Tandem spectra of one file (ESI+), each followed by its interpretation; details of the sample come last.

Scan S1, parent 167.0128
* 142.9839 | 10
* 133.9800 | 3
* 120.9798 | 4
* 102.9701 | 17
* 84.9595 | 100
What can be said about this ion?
Likely inorganic or metal-containing ion. Confidence 0.80. Observed at 302 s.

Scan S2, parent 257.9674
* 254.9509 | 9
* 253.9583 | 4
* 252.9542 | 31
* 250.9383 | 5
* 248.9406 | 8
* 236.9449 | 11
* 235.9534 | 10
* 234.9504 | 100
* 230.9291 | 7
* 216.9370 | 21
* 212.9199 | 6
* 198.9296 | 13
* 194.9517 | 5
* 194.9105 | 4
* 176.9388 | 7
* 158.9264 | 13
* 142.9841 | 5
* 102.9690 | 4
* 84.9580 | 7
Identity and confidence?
Likely inorganic or metal-containing ion. Confidence 0.80. Observed at 288 s.

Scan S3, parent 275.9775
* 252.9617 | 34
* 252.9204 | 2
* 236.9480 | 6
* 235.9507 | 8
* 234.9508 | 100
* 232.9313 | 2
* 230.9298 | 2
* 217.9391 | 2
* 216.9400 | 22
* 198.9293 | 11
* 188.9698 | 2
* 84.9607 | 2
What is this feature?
Likely inorganic or metal-containing ion. Confidence 0.80. Observed at 283 s.

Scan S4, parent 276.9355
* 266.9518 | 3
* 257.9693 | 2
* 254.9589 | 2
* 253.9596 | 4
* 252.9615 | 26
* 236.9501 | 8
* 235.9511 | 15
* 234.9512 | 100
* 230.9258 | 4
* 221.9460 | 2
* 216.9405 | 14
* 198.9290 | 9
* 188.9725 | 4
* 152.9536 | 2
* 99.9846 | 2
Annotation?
Likely inorganic or metal-containing ion. Confidence 0.80. Observed at 299 s.

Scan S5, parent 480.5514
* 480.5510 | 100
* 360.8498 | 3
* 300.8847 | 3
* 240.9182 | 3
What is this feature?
Ion formula probably C33H70N+. Observed at 556 s.

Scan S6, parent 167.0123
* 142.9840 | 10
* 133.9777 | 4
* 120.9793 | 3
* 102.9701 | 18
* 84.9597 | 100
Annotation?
Likely inorganic or metal-containing ion. Confidence 0.80. Observed at 406 s.

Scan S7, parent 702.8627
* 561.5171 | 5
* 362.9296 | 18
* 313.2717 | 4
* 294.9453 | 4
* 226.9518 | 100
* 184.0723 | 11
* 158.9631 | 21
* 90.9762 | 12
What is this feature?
Likely salt cluster ion: C7H14O21P2Na9+. This scan alone may not settle the call. Confidence 0.71. Observed at 585 s.

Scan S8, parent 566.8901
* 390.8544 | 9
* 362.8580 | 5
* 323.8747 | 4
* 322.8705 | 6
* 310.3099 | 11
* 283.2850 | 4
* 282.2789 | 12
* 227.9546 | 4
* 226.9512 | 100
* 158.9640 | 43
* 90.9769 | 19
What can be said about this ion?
Likely salt cluster ion: C8O8F12Na5+. Confidence 0.82. Observed at 574 s.

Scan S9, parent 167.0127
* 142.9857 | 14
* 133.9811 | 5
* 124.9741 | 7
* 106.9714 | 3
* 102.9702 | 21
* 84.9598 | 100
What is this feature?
Likely inorganic or metal-containing ion. Confidence 0.80. Observed at 335 s.

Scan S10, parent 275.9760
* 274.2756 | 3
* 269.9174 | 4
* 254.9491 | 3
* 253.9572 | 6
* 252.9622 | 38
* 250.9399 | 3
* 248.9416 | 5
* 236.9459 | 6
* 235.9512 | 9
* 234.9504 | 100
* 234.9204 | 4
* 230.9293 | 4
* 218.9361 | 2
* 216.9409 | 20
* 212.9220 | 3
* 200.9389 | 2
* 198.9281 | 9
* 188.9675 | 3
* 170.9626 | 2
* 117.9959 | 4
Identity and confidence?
Likely inorganic or metal-containing ion. Confidence 0.80. Observed at 327 s.

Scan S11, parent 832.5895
* 832.5808 | 100 (C46H84NNaO8P+ precursor)
* 830.5583 | 8
* 776.5948 | 9
* 776.5256 | 8 (C42H76NNaO8P+ (C4H8 lost))
* 775.5253 | 41 (C43H77NaO8P+ (C3H7N lost))
* 774.5139 | 30 (C43H76NaO8P+•)
* 773.5116 | 51 (C43H75NaO8P+ (C3H9N lost))
* 747.4835 | 8
* 746.4874 | 8
* 745.4680 | 14
* 653.5488 | 6
* 652.5351 | 17
* 651.5338 | 46
* 650.5206 | 41
* 649.5166 | 97
* 649.4536 | 7
* 629.5522 | 16
* 628.5303 | 7
* 627.5317 | 13
* 489.2372 | 6 (C25H39NaO6P+)
* 341.3074 | 12 (C21H41O3+)
* 207.9979 | 37 (C3H8NNaO6P+)
* 185.0780 | 6
* 184.0733 | 92
* 164.9888 | 6
* 146.9813 | 89 (C2H5NaO4P+)
* 120.9643 | 6
* 86.0959 | 15 (C5H12N+)
Annotation?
Ion formula probably C46H84NNaO8P+. Likely class: Glycerophospholipids. Confidence 0.61. Observed at 559 s.

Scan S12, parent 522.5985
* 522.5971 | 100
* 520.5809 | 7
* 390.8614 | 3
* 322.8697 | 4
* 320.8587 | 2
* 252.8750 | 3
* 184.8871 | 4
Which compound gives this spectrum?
Likely inorganic or metal-containing ion. Confidence 0.80. Observed at 536 s.

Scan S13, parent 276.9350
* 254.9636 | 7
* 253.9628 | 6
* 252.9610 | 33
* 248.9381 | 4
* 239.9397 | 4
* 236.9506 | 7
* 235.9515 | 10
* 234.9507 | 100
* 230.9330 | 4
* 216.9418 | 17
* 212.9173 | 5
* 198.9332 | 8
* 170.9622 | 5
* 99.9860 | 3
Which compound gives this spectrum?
Likely inorganic or metal-containing ion. Confidence 0.80. Observed at 337 s.

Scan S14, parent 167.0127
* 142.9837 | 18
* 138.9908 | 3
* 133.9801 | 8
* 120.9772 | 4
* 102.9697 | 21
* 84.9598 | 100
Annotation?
Likely inorganic or metal-containing ion. Confidence 0.80. Observed at 359 s.

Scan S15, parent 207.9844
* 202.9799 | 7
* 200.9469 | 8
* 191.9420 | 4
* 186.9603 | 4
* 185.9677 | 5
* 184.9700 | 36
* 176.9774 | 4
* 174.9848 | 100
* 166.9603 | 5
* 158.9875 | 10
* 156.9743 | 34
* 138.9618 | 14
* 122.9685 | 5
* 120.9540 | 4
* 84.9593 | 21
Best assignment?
Likely inorganic or metal-containing ion. Confidence 0.80. Observed at 283 s.

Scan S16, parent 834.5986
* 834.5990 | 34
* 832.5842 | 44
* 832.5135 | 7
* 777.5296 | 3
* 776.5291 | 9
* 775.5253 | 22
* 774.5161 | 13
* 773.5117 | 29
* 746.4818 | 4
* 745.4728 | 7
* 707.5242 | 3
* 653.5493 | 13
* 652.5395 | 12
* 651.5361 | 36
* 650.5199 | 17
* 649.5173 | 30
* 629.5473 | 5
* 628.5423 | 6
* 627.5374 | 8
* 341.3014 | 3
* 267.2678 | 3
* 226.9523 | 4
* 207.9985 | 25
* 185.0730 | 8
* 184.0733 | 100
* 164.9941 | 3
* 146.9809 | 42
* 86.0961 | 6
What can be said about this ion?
Mass differences fit C3H9N to 775.5253. Observed at 546 s.

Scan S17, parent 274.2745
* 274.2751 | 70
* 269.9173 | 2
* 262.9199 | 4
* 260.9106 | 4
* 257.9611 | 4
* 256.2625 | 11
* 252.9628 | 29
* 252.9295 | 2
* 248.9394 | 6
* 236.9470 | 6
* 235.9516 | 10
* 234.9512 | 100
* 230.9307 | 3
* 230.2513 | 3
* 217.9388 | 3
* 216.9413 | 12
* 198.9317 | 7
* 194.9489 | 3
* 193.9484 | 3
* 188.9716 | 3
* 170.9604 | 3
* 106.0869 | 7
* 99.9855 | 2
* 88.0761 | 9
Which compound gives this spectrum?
Composition C16H36NO2+; not identified further. Some main peaks are unassigned, so the spectrum may be mixed. Observed at 310 s.

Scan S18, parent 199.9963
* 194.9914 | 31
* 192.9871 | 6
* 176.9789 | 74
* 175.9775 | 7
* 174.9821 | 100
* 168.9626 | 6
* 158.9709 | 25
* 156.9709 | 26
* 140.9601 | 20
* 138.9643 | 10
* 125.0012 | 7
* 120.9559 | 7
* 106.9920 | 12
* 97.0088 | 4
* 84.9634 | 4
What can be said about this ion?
Likely inorganic or metal-containing ion. Confidence 0.80. Observed at 301 s.

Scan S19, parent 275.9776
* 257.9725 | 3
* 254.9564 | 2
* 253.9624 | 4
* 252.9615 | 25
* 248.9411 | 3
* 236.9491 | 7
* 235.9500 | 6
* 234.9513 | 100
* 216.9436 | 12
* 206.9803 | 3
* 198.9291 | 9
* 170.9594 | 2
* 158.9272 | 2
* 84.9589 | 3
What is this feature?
Likely inorganic or metal-containing ion. Confidence 0.80. Observed at 304 s.

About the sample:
Organism: Mus musculus
MS platform: impact
Study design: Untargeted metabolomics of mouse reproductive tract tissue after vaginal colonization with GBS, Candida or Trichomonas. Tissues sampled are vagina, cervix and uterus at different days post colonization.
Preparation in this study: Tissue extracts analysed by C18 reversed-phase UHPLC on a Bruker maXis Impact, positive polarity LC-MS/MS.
Treatment: Candida colonization
Material: uterus
Method: C18 RP-UHPLC positive maXis Impact
MassIVE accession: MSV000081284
